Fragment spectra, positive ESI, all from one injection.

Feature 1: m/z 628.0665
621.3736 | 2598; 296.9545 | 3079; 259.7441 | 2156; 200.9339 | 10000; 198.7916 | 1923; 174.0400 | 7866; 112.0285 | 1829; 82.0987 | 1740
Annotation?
[M+Na]+ of C16H25N5O16P2; probably Guanosine diphosphate mannose, Nc1nc2c(ncn2C2OC(COP(=O)(O)OP(=O)(O)OC3OC(CO)C(O)C(O)C3O)C(O)C2O)c(=O)[nH]1 or a near isomer. Class: Purine nucleotides. Estimated probability 0.84. tR 152 s.
Possible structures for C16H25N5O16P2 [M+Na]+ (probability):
  Guanosine diphosphate mannose, Nc1nc2c(ncn2C2OC(COP(=O)(O)OP(=O)(O)OC3OC(CO)C(O)C(O)C3O)C(O)C2O)c(=O)[nH]1: 36%
  Nc1nc2c(ncn2C2OC(COP(=O)(O)OP(=O)(O)OCC3OC(O)C(O)C(O)C3O)C(O)C2O)c(=O)[nH]1: 5%
  Nc1nc2c(ncn2C2OC(COP(=O)(OC(CO)C(O)C(O)C(O)C=O)OP(=O)(O)O)C(O)C2O)c(=O)[nH]1: 5%
  none of these: 54%

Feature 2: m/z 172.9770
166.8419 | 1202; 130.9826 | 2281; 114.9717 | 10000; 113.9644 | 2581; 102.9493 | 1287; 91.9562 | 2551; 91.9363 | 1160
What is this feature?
Likely inorganic or metal-containing ion. Estimated probability 0.80. tR 196 s.

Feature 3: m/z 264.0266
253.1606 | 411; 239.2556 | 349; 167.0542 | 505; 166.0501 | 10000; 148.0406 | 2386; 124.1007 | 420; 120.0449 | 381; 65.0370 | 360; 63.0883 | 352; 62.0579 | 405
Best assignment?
C8H11NO7P+; most likely C8H10NO7P as [M+H]+. No structure assigned. A better scan would help confirm this. Estimated probability 0.82. tR 182 s.
Possible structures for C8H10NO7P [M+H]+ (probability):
  Cc1ncc(COP(=O)(O)O)c(C(=O)O)c1O: 34%
  Pyridoxal-5'-Phosphate-N-Oxide, Cc1c(O)c(C=O)c(COP(=O)(O)O)c[n+]1[O-]: 7%
  none of these: 59%

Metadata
Mass spectrometer: Thermo Fusion
Sample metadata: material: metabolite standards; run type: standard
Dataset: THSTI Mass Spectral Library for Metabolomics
